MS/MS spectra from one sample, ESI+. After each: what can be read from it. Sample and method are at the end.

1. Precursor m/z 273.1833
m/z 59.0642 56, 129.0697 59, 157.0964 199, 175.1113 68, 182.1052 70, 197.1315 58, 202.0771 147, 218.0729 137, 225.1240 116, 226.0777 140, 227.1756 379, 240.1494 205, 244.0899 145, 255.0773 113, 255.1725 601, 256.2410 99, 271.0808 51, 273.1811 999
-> Best ion formula, uncertain: C18H25O2+. Retention 1.2 min.

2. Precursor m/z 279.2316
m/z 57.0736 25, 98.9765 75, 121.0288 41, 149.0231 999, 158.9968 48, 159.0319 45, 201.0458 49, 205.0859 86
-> Best ion formula, uncertain: C18H31O2+. Possibly formed in the source. Much of the strong signal is not assigned to this ion. Retention 1.2 min.

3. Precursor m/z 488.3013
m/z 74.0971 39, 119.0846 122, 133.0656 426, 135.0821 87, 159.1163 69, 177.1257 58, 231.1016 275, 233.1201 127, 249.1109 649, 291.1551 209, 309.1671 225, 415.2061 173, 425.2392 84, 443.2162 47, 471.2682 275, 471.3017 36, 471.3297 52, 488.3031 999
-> Best ion formula, uncertain: C28H42NO6+. Retention 1.2 min.
Fragment ions: 488.3031: C28H42NO6+ (precursor) | 249.1109: C14H17O4+ | 231.1016: C14H15O3+ | 159.1163: C12H15+ | 133.0656: C9H9O+ | 119.0846: C9H11+

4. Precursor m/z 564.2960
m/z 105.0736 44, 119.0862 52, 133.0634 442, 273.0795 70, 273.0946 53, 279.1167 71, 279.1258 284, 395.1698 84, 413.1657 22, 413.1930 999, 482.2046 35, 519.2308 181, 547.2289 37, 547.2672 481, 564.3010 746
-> Low-mass fragments fit 119.0862 C9H11+. Tentative formulas, best first: C28H47NNaO7S+, score 0.32. Retention 1.2 min.

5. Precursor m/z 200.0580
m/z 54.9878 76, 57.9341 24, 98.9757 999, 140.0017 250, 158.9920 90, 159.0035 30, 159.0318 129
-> Likely calcium adduct ion: CaC7H14NO3+. Retention 1.2 min.

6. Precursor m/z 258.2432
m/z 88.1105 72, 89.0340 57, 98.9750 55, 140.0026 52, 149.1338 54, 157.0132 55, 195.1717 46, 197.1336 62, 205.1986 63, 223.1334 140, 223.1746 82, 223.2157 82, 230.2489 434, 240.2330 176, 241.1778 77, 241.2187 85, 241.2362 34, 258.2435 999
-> C15H32NO2+; most likely C15H31NO2 as [M+H]+. No structure assigned. Retention 1.2 min.

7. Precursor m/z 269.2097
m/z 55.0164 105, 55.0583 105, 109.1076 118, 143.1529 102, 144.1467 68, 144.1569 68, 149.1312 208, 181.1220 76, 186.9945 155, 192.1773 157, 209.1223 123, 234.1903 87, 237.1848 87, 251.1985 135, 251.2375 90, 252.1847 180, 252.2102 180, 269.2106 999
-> Precursor loses NH3 to 252.1847, H2O to 251.1985, CH4O to 237.1848. Retention 1.2 min.

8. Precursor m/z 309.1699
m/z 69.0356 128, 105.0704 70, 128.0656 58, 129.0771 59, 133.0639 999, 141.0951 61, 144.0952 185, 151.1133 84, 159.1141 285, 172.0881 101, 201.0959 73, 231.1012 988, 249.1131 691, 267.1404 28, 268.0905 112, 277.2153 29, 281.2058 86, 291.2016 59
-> C17H25O5+; most likely C17H24O5 as [M+H]+. No structure assigned. Retention 1.2 min.
Fragment ions: 249.1131: C14H17O4+ loss of C3H8O | 231.1012: C14H15O3+ loss of C3H10O2 | 151.1133: C10H15O+ | 133.0639: C9H9O+ | 105.0704: C8H9+

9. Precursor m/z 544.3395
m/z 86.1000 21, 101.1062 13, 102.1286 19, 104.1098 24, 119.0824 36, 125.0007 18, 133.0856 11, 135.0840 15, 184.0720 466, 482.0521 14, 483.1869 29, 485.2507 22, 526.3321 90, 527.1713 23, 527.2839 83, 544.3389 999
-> Probably LPC 20:4, C28H50NO7P, as [M+H]+. A better scan would help confirm this. Retention 1.3 min.
Fragment ions: 544.3389: C28H51NO7P+ (precursor) | 526.3321: C28H49NO6P+ loss of H2O | 102.1286: C6H16N+

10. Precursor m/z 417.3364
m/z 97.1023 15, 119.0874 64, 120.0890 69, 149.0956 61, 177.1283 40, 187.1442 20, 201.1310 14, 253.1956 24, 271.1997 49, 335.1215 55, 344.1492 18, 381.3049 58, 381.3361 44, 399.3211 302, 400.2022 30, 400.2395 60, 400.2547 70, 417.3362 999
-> The ion is C27H45O3+. Retention 1.3 min.

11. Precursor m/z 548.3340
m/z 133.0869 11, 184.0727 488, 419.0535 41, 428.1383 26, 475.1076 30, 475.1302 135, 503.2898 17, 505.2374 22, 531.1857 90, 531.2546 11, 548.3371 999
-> Best ion formula, uncertain: C27H51NO8P+. A better scan would help confirm this. Retention 1.3 min.
Fragment ions: 548.3371: C27H51NO8P+ (precursor) | 184.0727: C5H15NO4P+

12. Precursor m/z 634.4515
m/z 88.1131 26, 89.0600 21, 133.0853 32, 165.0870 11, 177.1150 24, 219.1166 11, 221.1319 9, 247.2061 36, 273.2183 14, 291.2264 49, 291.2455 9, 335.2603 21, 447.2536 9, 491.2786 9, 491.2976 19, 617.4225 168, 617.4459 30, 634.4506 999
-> [M+NH4]+ of C33H60O10; best candidate, uncertain: Nonoxynol-9, CCCCCCCCCc1ccc(OCCOCCOCCOCCOCCOCCOCCOCCOCCO)cc1. Retention 1.3 min.
Fragment ions: 634.4506: C33H64NO10+ (precursor) | 617.4225: C33H61O10+ loss of NH3 | 335.2603: C21H35O3+ | 247.2061: C17H27O+ | 221.1319: C17H17+ | 219.1166: C17H15+ | 133.0853: C6H13O3+ | 89.0600: C4H9O2+
Ranked candidates for C33H60O10 [M+NH4]+: Nonoxynol-9, CCCCCCCCCc1ccc(OCCOCCOCCOCCOCCOCCOCCOCCOCCO)cc1: 0.63 | CCC(C)CCC(CC)c1ccc(OCCOCCOCCOCCOCCOCCOCCOCCOCCO)cc1: 0.07 | CCC(C)CC(C)(CC)c1ccc(OCCOCCOCCOCCOCCOCCOCCOCCOCCO)cc1: 0.06 | CCCCCCC(C)(C)c1ccc(OCCOCCOCCOCCOCCOCCOCCOCCOCCO)cc1: 0.04 | not listed: 0.20

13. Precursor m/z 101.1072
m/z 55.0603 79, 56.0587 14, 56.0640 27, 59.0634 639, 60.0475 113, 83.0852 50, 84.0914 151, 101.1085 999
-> Best ion formula, uncertain: C5H13N2+. The call may need more than this one scan. Retention 1.3 min.

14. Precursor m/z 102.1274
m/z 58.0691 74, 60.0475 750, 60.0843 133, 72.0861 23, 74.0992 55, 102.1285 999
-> Best ion formula, uncertain: C6H16N+. Retention 1.3 min.

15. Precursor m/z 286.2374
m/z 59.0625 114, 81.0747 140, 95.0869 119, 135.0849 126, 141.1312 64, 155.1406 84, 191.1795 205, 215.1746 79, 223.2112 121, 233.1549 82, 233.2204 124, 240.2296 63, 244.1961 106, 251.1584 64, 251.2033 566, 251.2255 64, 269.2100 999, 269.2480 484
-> Precursor loses NH3 to 269.2100. Low-mass fragments fit 95.0869 C7H11+. Retention 1.3 min.

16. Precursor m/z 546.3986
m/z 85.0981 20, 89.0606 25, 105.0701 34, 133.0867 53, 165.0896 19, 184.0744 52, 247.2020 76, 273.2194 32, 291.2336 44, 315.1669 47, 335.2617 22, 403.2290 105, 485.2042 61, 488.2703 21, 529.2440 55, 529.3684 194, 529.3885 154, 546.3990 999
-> Best ion formula, uncertain: C29H56NO8+. Retention 1.3 min.

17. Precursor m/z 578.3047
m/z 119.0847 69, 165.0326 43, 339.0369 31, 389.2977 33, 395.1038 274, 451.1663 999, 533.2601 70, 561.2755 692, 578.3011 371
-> Tentative formulas, best first: C33H44N3O4S+, score 0.36. Retention 1.3 min.

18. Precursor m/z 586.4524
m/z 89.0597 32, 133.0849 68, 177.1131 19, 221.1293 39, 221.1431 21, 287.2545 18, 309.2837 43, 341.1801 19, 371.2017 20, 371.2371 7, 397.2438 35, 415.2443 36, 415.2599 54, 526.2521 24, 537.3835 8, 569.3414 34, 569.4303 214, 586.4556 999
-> Tentatively CCCCCCCCCCCOCCOCCOCCOCCOCCOCCOCCOCCOCCO or a related isomer (C29H60O10, [M+NH4]+). Retention 1.3 min.
Fragment ions: 586.4556: C29H64NO10+ (precursor) | 569.4303: C29H61O10+ loss of NH3 | 177.1131: C8H17O4+ | 133.0849: C6H13O3+ | 89.0597: C4H9O2+
Ranked candidates for C29H60O10 [M+NH4]+: CCCCCCCCCCCOCCOCCOCCOCCOCCOCCOCCOCCOCCO: 0.50 | not listed: 0.50

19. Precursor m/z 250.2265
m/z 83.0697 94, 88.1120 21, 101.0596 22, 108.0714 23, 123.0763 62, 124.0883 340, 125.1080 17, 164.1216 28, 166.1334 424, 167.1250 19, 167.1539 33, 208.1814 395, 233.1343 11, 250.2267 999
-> C15H28N3+; most likely C15H27N3 as [M+H]+. No structure assigned. Retention 1.4 min.
Fragment ions: 250.2267: C15H28N3+ (precursor) | 208.1814: C12H22N3+ loss of C3H6 | 167.1539: C10H19N2+ loss of C5H9N | 166.1334: C9H16N3+ loss of C6H12 | 124.0883: C6H10N3+ | 88.1120: C5H14N+

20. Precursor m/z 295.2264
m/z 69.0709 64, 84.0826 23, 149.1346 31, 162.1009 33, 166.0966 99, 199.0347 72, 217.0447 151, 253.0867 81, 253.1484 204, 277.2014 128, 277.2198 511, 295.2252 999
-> Best ion formula, uncertain: C18H31O3+. The call may need more than this one scan. Retention 1.4 min.

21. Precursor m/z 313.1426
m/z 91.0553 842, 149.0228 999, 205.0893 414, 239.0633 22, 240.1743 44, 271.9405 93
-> Likely Benzyl butyl phthalate, CCCCOC(=O)c1ccccc1C(=O)OCc1ccccc1 or a close isomer (C19H20O4, [M+H]+). Retention 1.4 min.
Fragment ions: 149.0228: C8H5O3+ | 91.0553: C7H7+
Ranked candidates for C19H20O4 [M+H]+: Benzyl butyl phthalate, CCCCOC(=O)c1ccccc1C(=O)OCc1ccccc1: 0.45 | not listed: 0.55

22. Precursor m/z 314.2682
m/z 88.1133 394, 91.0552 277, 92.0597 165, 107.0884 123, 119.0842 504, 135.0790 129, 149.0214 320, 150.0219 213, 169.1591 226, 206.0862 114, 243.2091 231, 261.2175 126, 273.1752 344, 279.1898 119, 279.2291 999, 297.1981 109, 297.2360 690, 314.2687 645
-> Best ion formula, uncertain: C18H36NO3+. A better scan would help confirm this. Retention 1.4 min.

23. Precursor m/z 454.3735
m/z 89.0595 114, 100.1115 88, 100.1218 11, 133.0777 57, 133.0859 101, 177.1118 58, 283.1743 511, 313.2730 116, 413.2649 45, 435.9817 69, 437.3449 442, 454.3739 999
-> Tentatively CCCCCCCCCCCOCCOCCOCCOCCOCCOCCO or a related isomer (C23H48O7, [M+NH4]+). Retention 1.4 min.
Fragment ions: 454.3739: C23H52NO7+ (precursor) | 437.3449: C23H49O7+ loss of NH3 | 283.1743: C12H27O7+ | 177.1118: C8H17O4+ | 133.0859: C6H13O3+ | 89.0595: C4H9O2+
Ranked candidates for C23H48O7 [M+NH4]+: CCCCCCCCCCCOCCOCCOCCOCCOCCOCCO: 0.39 | CCCCCCCCCC(C)OCCOCCOCCOCCOCCOCCO (in silico): 0.03 | not listed: 0.58

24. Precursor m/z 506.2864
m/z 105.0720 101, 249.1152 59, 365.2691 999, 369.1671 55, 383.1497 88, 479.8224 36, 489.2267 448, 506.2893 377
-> Best ion formula, uncertain: C24H45NO8P+. Retention 1.4 min.
Fragment ions: 506.2893: C24H45NO8P+ (precursor) | 369.1671: C15H30O8P+ | 365.2691: C22H37O4+

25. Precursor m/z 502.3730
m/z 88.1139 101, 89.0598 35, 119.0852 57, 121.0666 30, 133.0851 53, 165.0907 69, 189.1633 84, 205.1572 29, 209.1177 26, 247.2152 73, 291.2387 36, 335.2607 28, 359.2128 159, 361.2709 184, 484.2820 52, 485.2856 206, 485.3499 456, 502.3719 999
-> Tentatively CCCCCCCCCc1ccc(OCCOCCOCCOCCOCCOCCO)cc1 or a related isomer (C27H48O7, [M+NH4]+). Retention 1.4 min.
Fragment ions: 502.3719: C27H52NO7+ (precursor) | 485.3499: C27H49O7+ loss of NH3 | 209.1177: C12H17O3+ | 189.1633: C14H21+ | 165.0907: C10H13O2+ | 119.0852: C9H11+
Ranked candidates for C27H48O7 [M+NH4]+: CCCCCCCCCc1ccc(OCCOCCOCCOCCOCCOCCO)cc1: 0.37 | CCCCCCC(C)(C)c1ccc(OCCOCCOCCOCCOCCOCCO)cc1: 0.05 | CCC(C)CCC(CC)c1ccc(OCCOCCOCCOCCOCCOCCO)cc1: 0.04 | CCCCCC(C)(CC)c1ccc(OCCOCCOCCOCCOCCOCCO)cc1: 0.03 | not listed: 0.51

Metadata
Method: positive ion mode
Run type: pooled QC
Title: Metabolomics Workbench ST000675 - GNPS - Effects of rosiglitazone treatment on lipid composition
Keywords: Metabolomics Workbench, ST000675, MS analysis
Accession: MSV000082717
